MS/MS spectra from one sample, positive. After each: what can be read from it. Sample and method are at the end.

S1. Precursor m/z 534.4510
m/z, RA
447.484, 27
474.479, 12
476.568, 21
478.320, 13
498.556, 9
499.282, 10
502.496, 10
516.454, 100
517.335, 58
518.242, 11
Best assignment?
Tentative composition C33H60NO4+. A better scan would help confirm this. Some main peaks are unassigned, so the spectrum may be mixed. Retention 2599 s.

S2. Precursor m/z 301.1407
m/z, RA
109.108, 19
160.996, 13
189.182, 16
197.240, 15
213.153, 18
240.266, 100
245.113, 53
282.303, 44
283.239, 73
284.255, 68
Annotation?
Tentative composition C16H22NaO4+. A better scan would help confirm this. Retention 2601 s.

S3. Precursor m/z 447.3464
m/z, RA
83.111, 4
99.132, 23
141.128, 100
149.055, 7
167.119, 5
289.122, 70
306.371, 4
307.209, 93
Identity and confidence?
Tentative composition C28H47O4+. Some main peaks are unassigned, so the spectrum may be mixed. Retention 2605 s.

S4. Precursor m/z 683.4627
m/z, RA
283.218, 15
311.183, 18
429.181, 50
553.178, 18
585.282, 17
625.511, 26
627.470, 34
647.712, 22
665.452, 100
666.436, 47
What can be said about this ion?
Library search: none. Formula candidates: C40H63N2O7+ (57% of fragment height). Neutral losses: NH3 to 666.436, H2O to 665.452. Retention 2629 s.

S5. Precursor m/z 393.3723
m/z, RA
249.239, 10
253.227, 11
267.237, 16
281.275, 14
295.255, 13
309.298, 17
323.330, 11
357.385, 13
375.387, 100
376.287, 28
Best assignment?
Tentative composition C26H49O2+. A better scan would help confirm this. Some main peaks are unassigned, so the spectrum may be mixed. Retention 2637 s.

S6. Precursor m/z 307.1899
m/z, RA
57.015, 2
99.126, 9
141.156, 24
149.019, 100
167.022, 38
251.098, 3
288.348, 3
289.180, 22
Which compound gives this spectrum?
Tentative composition C18H27O4+. Some main peaks are unassigned, so the spectrum may be mixed. Retention 2638 s.

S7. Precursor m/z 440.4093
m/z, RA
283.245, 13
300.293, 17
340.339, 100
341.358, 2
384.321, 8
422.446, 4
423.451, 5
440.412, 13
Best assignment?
Tentative composition C27H54NO3+. A better scan would help confirm this. Some main peaks are unassigned, so the spectrum may be mixed. Retention 2645 s.

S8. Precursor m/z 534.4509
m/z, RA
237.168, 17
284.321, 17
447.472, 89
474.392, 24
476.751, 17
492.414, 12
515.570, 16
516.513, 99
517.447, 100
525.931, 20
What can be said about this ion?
Tentative composition C33H60NO4+. A better scan would help confirm this. Some main peaks are unassigned, so the spectrum may be mixed. Retention 2667 s.

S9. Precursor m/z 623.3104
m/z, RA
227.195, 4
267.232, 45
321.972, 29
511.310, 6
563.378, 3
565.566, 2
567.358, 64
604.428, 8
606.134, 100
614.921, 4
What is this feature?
Tentative composition C38H43N2O6+. Some main peaks are unassigned, so the spectrum may be mixed. Retention 2675 s.

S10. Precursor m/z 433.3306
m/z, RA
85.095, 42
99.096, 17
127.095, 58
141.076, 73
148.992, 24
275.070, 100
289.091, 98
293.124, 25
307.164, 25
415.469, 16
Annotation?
Composition C27H45O4+; not identified further. A better scan would help confirm this. Some main peaks are unassigned, so the spectrum may be mixed. Retention 2679 s.

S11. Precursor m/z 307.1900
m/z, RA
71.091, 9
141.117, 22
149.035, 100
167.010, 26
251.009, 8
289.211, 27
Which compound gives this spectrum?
Composition C18H27O4+; not identified further. A better scan would help confirm this. Some main peaks are unassigned, so the spectrum may be mixed. Retention 2701 s.

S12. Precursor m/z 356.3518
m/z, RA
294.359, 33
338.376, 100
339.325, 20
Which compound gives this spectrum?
Tentative composition C22H46NO2+. Some main peaks are unassigned, so the spectrum may be mixed. Retention 2705 s.

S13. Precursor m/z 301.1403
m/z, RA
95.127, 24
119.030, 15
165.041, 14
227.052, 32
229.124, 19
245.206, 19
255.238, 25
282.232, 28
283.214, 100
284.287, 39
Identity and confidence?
Tentative composition C16H22NaO4+. A better scan would help confirm this. Some main peaks are unassigned, so the spectrum may be mixed. Retention 2718 s.

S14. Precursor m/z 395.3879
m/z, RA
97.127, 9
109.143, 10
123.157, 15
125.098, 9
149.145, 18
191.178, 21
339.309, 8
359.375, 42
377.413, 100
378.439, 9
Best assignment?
Composition C26H51O2+; not identified further. A better scan would help confirm this. Some main peaks are unassigned, so the spectrum may be mixed. Retention 2721 s.

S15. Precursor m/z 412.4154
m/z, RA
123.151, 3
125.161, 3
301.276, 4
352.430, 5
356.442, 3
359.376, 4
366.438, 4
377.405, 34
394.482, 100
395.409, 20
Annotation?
Tentative composition C26H54NO2+. A better scan would help confirm this. Some main peaks are unassigned, so the spectrum may be mixed. Retention 2722 s.

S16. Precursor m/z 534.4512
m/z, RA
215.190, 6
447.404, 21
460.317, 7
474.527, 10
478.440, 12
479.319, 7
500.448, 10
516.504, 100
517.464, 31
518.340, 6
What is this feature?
Tentative composition C33H60NO4+. A better scan would help confirm this. Some main peaks are unassigned, so the spectrum may be mixed. Retention 2732 s.

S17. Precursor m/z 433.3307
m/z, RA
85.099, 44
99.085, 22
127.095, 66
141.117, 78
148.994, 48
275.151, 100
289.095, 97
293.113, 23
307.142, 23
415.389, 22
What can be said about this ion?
Tentative composition C27H45O4+. A better scan would help confirm this. Some main peaks are unassigned, so the spectrum may be mixed. Retention 2746 s.

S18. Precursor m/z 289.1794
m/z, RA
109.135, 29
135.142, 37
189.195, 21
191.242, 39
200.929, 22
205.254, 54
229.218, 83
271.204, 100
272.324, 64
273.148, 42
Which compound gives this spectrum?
Tentative composition C18H25O3+. This ion alone may not settle the call. Some main peaks are unassigned, so the spectrum may be mixed. Retention 2748 s.

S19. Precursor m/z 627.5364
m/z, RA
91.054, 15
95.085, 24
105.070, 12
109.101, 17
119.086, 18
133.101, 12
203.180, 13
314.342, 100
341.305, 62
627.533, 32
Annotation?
Tentative composition C41H71O4+. A better scan would help confirm this. Retention 2756 s.
Assigned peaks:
91.054 C7H7+
95.085 C7H11+
105.070 C8H9+
109.101 C8H13+
119.086 C9H11+
133.101 C10H13+
203.180 C15H23+
341.305 C21H41O3+
627.533 C41H71O4+ (precursor)

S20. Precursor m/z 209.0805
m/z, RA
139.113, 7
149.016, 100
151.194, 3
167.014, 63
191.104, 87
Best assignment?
Tentative composition C11H13O4+. A better scan would help confirm this. Some main peaks are unassigned, so the spectrum may be mixed. Retention 2764 s.

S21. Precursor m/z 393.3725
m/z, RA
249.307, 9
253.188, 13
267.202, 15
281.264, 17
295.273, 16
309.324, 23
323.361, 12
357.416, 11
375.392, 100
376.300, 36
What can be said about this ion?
Tentative composition C26H49O2+. A better scan would help confirm this. Some main peaks are unassigned, so the spectrum may be mixed. Retention 2767 s.

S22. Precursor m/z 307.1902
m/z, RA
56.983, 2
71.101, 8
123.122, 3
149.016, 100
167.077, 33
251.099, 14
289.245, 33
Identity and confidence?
Composition C18H27O4+; not identified further. A better scan would help confirm this. Some main peaks are unassigned, so the spectrum may be mixed. Retention 2770 s.

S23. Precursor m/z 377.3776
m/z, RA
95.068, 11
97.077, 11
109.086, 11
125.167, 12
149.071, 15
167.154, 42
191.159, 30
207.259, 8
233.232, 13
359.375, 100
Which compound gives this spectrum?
Tentative composition C26H49O+. A better scan would help confirm this. Some main peaks are unassigned, so the spectrum may be mixed. Retention 2773 s.

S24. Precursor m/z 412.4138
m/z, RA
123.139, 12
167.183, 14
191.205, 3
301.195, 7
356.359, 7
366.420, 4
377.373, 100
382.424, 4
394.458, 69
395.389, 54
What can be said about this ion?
Tentative composition C26H54NO2+. A better scan would help confirm this. Retention 2786 s.

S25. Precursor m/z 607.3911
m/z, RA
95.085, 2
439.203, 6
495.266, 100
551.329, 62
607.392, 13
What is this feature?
C38H56O4P+; most likely C38H55O4P as [M+H]+. No structure assigned. Retention 2795 s.
Possible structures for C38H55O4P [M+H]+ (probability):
16% CC(C)(C)c1ccc(OP(=O)(Oc2ccc(C(C)(C)C)cc2C(C)(C)C)Oc2ccc(C(C)(C)C)cc2C(C)(C)C)cc1 (in silico)
4% (2-tert-butylphenyl) bis(2,4-ditert-butylphenyl) phosphate, CC(C)(C)c1ccc(OP(=O)(Oc2ccccc2C(C)(C)C)Oc2ccc(C(C)(C)C)cc2C(C)(C)C)c(C(C)(C)C)c1
80% none of these
Assigned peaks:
439.203 C26H32O4P+
495.266 C30H40O4P+
551.329 C34H48O4P+ loss of C4H8
607.392 C38H56O4P+ (precursor)

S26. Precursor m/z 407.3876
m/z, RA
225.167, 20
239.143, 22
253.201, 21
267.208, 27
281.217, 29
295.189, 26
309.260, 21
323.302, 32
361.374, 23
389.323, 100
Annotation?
Composition C27H51O2+; not identified further. A better scan would help confirm this. Some main peaks are unassigned, so the spectrum may be mixed. Retention 2801 s.

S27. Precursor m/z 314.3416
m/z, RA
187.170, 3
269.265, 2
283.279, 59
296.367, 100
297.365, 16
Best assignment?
Tentative composition C20H44NO+. Some main peaks are unassigned, so the spectrum may be mixed. Retention 2805 s.

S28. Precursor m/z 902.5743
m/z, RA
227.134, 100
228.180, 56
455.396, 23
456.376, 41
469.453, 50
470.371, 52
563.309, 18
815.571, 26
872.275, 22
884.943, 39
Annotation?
Tentative composition C47H85NO13P+. This ion alone may not settle the call. Retention 2812 s.

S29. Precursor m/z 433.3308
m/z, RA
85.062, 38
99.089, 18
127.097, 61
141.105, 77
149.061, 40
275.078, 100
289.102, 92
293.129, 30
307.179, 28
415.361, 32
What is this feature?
Composition C27H45O4+; not identified further. A better scan would help confirm this. Some main peaks are unassigned, so the spectrum may be mixed. Retention 2814 s.

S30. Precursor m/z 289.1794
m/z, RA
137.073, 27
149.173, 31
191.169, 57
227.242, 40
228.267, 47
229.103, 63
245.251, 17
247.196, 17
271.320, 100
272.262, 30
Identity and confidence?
Composition C18H25O3+; not identified further. A better scan would help confirm this. Some main peaks are unassigned, so the spectrum may be mixed. Retention 2815 s.

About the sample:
Organism: Homo sapiens
Instrument: LTQ Orbitrap Velos
Treatment: mock infection
Material: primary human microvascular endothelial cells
Time: 48 h
Method: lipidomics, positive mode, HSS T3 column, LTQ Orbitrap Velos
Extract: MPLEx chloroform phase (lipids)
Study: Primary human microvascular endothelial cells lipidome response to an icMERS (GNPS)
Tags: omics, lipidomics, MERS-CoV
